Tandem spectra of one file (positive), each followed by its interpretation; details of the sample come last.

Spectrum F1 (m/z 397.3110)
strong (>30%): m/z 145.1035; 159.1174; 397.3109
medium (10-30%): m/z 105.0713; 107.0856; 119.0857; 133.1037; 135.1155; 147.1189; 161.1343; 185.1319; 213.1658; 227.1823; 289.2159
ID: The ion is C27H41O2+. Another ion of the same compound would help confirm this. Observed at 6.6 min.

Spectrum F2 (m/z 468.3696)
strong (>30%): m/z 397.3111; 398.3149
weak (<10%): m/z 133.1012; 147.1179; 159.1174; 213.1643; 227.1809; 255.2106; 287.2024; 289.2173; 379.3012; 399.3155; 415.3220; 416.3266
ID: [M+NH4]+ of C27H46O5, probably trihydroxycholestanoic acid, CC(CCCC(C)C1CCC2C3C(O)CC4CC(O)CCC4(C)C3CC(O)C12C)C(=O)O. Observed at 6.6 min.
Peak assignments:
  147.1179 = C11H15+
  159.1174 = C12H15+
  213.1643 = C16H21+
  227.1809 = C17H23+
  379.3012 = C27H39O+ (loss of H11NO4)
  397.3111 = C27H41O2+ (loss of H9NO3)
  415.3220 = C27H43O3+ (loss of 2 H2O + NH3)
Structure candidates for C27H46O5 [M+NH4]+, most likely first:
  trihydroxycholestanoic acid, CC(CCCC(C)C1CCC2C3C(O)CC4CC(O)CCC4(C)C3CC(O)C12C)C(=O)O 0.77
  CC(CCCC(C)C1CC(O)C2C3C(O)CC4CC(O)CCC4(C)C3CCC12C)C(=O)O 0.03
  none of these 0.20

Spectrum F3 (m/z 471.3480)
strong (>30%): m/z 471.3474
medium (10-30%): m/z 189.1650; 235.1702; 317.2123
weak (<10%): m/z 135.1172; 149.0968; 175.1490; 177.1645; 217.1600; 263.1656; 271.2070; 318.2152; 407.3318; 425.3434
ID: [M+H]+ of C30H46O4, probably enoxolone, CC1(C(=O)O)CCC2(C)CCC3(C)C(=CC(=O)C4C5(C)CCC(O)C(C)(C)C5CCC43C)C2C1. Observed at 7.4 min.
Peak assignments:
  135.1172 = C10H15+
  149.0968 = C10H13O+
  175.1490 = C13H19+
  177.1645 = C13H21+
  189.1650 = C14H21+
  217.1600 = C15H21O+
  235.1702 = C15H23O2+
  263.1656 = C16H23O3+
  271.2070 = C19H27O+
  317.2123 = C20H29O3+ (loss of C10H18O)
  407.3318 = C29H43O+ (loss of CH2O2 + H2O)
  425.3434 = C29H45O2+ (loss of CH2O2)
  471.3474 = precursor
Structure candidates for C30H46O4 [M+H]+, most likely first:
  enoxolone, CC1(C(=O)O)CCC2(C)CCC3(C)C(=CC(=O)C4C5(C)CCC(O)C(C)(C)C5CCC43C)C2C1 0.86
  none of these 0.14

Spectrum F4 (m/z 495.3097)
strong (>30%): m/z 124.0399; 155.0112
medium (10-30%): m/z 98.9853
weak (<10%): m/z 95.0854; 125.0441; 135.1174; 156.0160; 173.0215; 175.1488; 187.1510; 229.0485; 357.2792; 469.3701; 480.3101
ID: A weak lead: LPG O-18:2, C24H47O8P, [M+H]+. Observed at 7.5 min.
Peak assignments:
  98.9853 = H4O4P+
  135.1174 = C10H15+
  155.0112 = C3H8O5P+
  173.0215 = C3H10O6P+
  229.0485 = C6H14O7P+

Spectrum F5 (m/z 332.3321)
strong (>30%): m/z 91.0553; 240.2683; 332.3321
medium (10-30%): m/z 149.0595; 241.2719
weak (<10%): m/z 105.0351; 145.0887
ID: The ion is C23H42N+. Observed at 7.6 min.

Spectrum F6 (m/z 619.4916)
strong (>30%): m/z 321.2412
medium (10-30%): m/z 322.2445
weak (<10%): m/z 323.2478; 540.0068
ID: Best ion formula, uncertain: C36H68NaO6+. Observed at 7.9 min.
Peak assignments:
  321.2412 = C18H34NaO3+

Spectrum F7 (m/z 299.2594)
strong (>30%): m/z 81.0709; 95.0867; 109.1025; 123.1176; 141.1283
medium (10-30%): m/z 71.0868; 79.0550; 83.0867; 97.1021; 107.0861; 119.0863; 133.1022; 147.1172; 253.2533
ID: Tentatively 10-Oxooctadecanoic acid, CCCCCCCCC(=O)CCCCCCCCC(=O)O (C18H34O3, [M+H]+). Observed at 7.9 min.
Peak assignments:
  71.0868 = C5H11+
  79.0550 = C6H7+
  81.0709 = C6H9+
  83.0867 = C6H11+
  95.0867 = C7H11+
  97.1021 = C7H13+
  107.0861 = C8H11+ (loss of C10H24O3)
  109.1025 = C8H13+ (loss of C10H22O3)
  119.0863 = C9H11+ (loss of C9H24O3)
  123.1176 = C9H15+ (loss of C9H20O3)
  133.1022 = C10H13+ (loss of C8H22O3)
  141.1283 = C9H17O+ (loss of C9H18O2)
  147.1172 = C11H15+ (loss of C7H20O3)
  253.2533 = C17H33O+ (loss of CH2O2)
Structure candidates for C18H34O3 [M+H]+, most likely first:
  10-Oxooctadecanoic acid, CCCCCCCCC(=O)CCCCCCCCC(=O)O 0.65
  none of these 0.35

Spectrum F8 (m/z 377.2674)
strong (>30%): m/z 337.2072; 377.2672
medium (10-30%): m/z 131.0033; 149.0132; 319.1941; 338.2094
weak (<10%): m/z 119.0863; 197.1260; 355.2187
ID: The ion is C21H38NaO4+. Another ion of the same compound would help confirm this. Observed at 8.1 min.

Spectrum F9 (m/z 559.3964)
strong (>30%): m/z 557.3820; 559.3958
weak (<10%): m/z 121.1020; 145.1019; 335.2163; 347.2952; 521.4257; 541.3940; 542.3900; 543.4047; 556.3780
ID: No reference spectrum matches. Ranked ion formulas (unconfirmed): C29H55N2O8+ (score 0.21, explains 68%). Fragments with one fitting formula: 145.1019 C11H13+, 121.1020 C9H13+. Observed at 8.4 min.

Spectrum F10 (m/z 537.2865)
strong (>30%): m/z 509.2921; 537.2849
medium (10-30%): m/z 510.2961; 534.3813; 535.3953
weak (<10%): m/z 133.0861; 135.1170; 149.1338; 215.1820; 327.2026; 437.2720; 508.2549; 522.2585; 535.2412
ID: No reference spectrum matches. Formula: undetermined. Mass differences fit CO to 509.2921. Fragments with one fitting formula: 149.1338 C11H17+, 135.1170 C10H15+. Observed at 8.5 min.

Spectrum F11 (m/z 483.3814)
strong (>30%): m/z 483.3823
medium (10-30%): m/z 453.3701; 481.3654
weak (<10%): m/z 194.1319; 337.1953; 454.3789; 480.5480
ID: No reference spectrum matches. Ranked ion formulas (unconfirmed): C27H51N2O5+ (score 0.30, explains 78%). Observed at 8.7 min.

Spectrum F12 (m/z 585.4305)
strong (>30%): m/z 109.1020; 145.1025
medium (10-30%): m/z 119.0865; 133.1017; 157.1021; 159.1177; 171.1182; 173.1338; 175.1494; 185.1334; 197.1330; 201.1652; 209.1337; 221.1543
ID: C40H57O3+; most likely C40H56O3 as [M+H]+. No structure assigned. Observed at 9.1 min.
Peak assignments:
  109.1020 = C8H13+
  119.0865 = C9H11+
  133.1017 = C10H13+
  145.1025 = C11H13+
  157.1021 = C12H13+
  159.1177 = C12H15+
  171.1182 = C13H15+
  173.1338 = C13H17+
  175.1494 = C13H19+
  185.1334 = C14H17+
  197.1330 = C15H17+
  201.1652 = C15H21+
  209.1337 = C16H17+
  221.1543 = C14H21O2+
Structure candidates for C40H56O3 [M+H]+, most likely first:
  Antheraxanthin, CC(C=CC=C(C)C=CC1=C(C)CC(O)CC1(C)C)=CC=CC=C(C)C=CC=C(C)C=CC12OC1(C)CC(O)CC2(C)C 0.24
  capsanthin, CC(C=CC=C(C)C=CC(=O)C1(C)CC(O)CC1(C)C)=CC=CC=C(C)C=CC=C(C)C=CC1=C(C)CC(O)CC1(C)C 0.21
  CC(=O)CCCC(C)(C)C(=O)C=CC(C)=CC=CC(C)=CC=CC=C(C)C=CC=C(C)C=CC12OC1(C)CCCC2(C)C 0.04
  none of these 0.51

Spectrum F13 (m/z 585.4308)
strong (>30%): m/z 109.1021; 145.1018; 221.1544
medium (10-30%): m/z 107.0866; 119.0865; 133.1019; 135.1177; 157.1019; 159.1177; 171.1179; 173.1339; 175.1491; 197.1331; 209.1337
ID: C40H57O3+; most likely C40H56O3 as [M+H]+. No structure assigned. Class: Prenol lipids. Observed at 9.1 min.
Peak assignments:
  107.0866 = C8H11+
  109.1021 = C8H13+
  119.0865 = C9H11+
  133.1019 = C10H13+
  135.1177 = C10H15+
  145.1018 = C11H13+
  157.1019 = C12H13+
  159.1177 = C12H15+
  171.1179 = C13H15+
  173.1339 = C13H17+
  175.1491 = C13H19+
  197.1331 = C15H17+
  209.1337 = C16H17+
  221.1544 = C14H21O2+
Structure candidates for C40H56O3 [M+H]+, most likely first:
  Antheraxanthin, CC(C=CC=C(C)C=CC1=C(C)CC(O)CC1(C)C)=CC=CC=C(C)C=CC=C(C)C=CC12OC1(C)CC(O)CC2(C)C 0.24
  capsanthin, CC(C=CC=C(C)C=CC(=O)C1(C)CC(O)CC1(C)C)=CC=CC=C(C)C=CC=C(C)C=CC1=C(C)CC(O)CC1(C)C 0.21
  CC(=O)CCCC(C)(C)C(=O)C=CC(C)=CC=CC(C)=CC=CC=C(C)C=CC=C(C)C=CC12OC1(C)CCCC2(C)C 0.04
  none of these 0.51

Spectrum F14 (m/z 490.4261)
strong (>30%): m/z 165.0918
medium (10-30%): m/z 166.0953
weak (<10%): m/z 119.0879; 123.0566; 137.0957; 179.1048; 205.1252; 429.3788
ID: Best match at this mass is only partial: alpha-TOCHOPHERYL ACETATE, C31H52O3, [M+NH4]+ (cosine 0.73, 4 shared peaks). Ranked ion formulas (unconfirmed): C31H56NO3+ (score 0.38, explains 45%). Observed at 9.2 min.

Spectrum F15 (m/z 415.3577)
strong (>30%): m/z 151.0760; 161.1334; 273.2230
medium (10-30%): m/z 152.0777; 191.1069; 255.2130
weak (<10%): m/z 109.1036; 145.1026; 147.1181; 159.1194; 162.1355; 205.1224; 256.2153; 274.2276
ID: Best ion formula, uncertain: C28H47O2+. Class: Prenol lipids. A better scan would help confirm this. Observed at 9.2 min.
Peak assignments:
  145.1026 = C11H13+
  147.1181 = C11H15+
  151.0760 = C9H11O2+
  161.1334 = C12H17+
  191.1069 = C12H15O2+
  255.2130 = C19H27+ (loss of C9H20O2)
  273.2230 = C19H29O+ (loss of C9H18O)
Structure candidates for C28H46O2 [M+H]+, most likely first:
  CC(C)=CCCC(C)CCCC(C)CCCC1(C)CCc2cc(O)c(C)c(C)c2O1 0.23
  CC(C)=CCCC(C)CCCC(C)CCCC1(C)CCc2c(C)c(O)cc(C)c2O1 0.11
  none of these 0.66

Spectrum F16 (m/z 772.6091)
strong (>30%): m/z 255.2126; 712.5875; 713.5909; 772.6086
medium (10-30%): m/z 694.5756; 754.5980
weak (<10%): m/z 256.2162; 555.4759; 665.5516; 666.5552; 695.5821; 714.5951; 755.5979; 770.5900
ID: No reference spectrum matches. Formula: undetermined. Mass differences fit H2O to 754.5980, C2H4O2 to 712.5875. Observed at 9.3 min.

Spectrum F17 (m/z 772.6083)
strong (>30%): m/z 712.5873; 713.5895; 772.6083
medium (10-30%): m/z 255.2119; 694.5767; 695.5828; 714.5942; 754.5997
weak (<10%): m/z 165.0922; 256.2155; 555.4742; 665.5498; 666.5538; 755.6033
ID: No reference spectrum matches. Formula: undetermined. Mass differences fit H2O to 754.5997, C2H4O2 to 712.5873. Observed at 9.3 min.

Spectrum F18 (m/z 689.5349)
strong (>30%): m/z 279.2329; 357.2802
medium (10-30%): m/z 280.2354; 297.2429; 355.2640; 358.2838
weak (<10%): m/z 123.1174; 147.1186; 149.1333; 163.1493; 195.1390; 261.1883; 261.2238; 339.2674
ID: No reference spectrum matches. Formula: undetermined. Fragments with one fitting formula: 163.1493 C12H19+, 149.1333 C11H17+, 147.1186 C11H15+, 123.1174 C9H15+. Observed at 9.3 min.

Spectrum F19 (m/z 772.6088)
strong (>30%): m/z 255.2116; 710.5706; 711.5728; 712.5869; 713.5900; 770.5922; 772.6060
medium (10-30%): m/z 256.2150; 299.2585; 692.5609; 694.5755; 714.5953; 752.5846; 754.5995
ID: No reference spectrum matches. Formula: undetermined. Mass differences fit H2O to 754.5995, C2H4O2 to 712.5869. Observed at 9.4 min.

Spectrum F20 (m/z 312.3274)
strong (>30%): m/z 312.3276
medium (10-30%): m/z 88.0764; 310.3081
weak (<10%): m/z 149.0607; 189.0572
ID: The ion is C20H42NO+. A better scan would help confirm this. Observed at 9.4 min.

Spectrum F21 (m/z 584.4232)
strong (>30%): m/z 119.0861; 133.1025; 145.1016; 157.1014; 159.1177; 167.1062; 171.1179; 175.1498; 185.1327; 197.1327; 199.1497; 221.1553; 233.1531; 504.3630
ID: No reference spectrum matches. Ranked ion formulas (unconfirmed): C38H54N3O2+ (score 0.09, explains 96%). Fragments with one fitting formula: 171.1179 C13H15+, 159.1177 C12H15+, 157.1014 C12H13+, 145.1016 C11H13+, 133.1025 C10H13+, 119.0861 C9H11+. Observed at 9.5 min.

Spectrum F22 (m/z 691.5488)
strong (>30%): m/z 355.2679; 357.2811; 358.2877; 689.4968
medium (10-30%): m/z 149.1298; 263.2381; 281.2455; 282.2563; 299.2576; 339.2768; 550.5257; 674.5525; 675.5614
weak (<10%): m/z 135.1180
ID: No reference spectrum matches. Formula: undetermined. Fragments with one fitting formula: 135.1180 C10H15+. Observed at 9.6 min.

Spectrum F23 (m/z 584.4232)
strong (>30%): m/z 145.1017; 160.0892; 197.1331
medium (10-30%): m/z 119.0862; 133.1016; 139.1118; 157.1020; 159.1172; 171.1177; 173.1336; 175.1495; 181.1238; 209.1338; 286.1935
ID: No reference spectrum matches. Formula: undetermined. Fragments with one fitting formula: 173.1336 C13H17+, 171.1177 C13H15+, 159.1172 C12H15+, 157.1020 C12H13+, 145.1017 C11H13+, 133.1016 C10H13+, 119.0862 C9H11+. Observed at 9.6 min.

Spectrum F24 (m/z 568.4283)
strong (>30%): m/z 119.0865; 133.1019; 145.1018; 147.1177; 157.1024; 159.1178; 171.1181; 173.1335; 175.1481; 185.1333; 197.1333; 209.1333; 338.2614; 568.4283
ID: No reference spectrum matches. Ranked ion formulas (unconfirmed): C38H54N3O+ (score 0.11, explains 95%). Fragments with one fitting formula: 173.1335 C13H17+, 171.1181 C13H15+, 159.1178 C12H15+, 157.1024 C12H13+, 147.1177 C11H15+, 145.1018 C11H13+, 133.1019 C10H13+, 119.0865 C9H11+. Observed at 9.7 min.

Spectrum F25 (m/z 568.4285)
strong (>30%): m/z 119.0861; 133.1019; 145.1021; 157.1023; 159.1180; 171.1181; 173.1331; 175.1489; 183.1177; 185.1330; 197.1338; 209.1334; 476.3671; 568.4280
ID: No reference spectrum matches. Ranked ion formulas (unconfirmed): C38H54N3O+ (score 0.09, explains 100%). Fragments with one fitting formula: 173.1331 C13H17+, 171.1181 C13H15+, 159.1180 C12H15+, 157.1023 C12H13+, 145.1021 C11H13+, 133.1019 C10H13+, 119.0861 C9H11+. Observed at 9.7 min.

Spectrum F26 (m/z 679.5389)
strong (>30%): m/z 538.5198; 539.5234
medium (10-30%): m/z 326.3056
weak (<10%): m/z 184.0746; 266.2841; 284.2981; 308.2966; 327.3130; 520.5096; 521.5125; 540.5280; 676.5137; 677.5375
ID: A weak lead: PE-Cer 34:0;O3, C36H75N2O7P, [M+H]+. Observed at 9.9 min.
Peak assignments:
  326.3056 = C20H40NO2+
  520.5096 = C34H66NO2+ (loss of C2H10NO5P)
  538.5198 = C34H68NO3+ (loss of C2H8NO4P)

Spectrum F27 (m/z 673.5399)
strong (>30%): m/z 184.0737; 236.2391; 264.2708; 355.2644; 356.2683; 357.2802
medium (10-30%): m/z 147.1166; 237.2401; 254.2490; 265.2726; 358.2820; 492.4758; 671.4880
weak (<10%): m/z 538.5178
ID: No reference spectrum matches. Formula: undetermined. Observed at 9.9 min.

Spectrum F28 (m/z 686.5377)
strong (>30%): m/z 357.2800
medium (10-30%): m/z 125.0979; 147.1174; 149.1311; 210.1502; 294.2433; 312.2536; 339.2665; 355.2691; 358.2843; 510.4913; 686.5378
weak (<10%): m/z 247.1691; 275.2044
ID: Best ion formula, uncertain: C42H72NO6+. Observed at 9.9 min.
Peak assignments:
  125.0979 = C8H13O+
  147.1174 = C11H15+
  210.1502 = C12H20NO2+
  294.2433 = C18H32NO2+
  312.2536 = C18H34NO3+
  357.2800 = C24H37O2+
  510.4913 = C32H64NO3+ (loss of C10H8O3)
  686.5378 = precursor

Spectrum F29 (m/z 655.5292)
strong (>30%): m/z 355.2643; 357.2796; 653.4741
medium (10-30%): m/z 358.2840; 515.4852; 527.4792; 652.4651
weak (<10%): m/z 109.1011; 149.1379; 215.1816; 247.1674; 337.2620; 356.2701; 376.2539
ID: Best ion formula, uncertain: C42H71O5+. Observed at 9.9 min.
Peak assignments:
  109.1011 = C8H13+
  215.1816 = C16H23+
  355.2643 = C24H35O2+
  357.2796 = C24H37O2+
  515.4852 = C35H63O2+ (loss of C7H8O3)
Structure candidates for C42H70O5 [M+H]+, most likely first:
  CCCCCC=CCC=CCCCCCCCC(=O)OC1CCC2(C)C(CCC3C2CC(O)C2(C)C(C(C)CCC(=O)O)CCC32)C1 0.37
  none of these 0.63

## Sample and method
Source given for the study: food metagenome
Acquired on: maXis
Preparation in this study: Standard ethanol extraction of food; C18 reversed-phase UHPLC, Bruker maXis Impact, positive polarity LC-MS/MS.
Extract: ethanol
Method: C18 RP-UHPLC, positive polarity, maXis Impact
Material: food
Title: GFOP - Food - Plate9 complex
Keywords: Global FoodOmics, GFOP, food, complex, metabolome, microbiome
MassIVE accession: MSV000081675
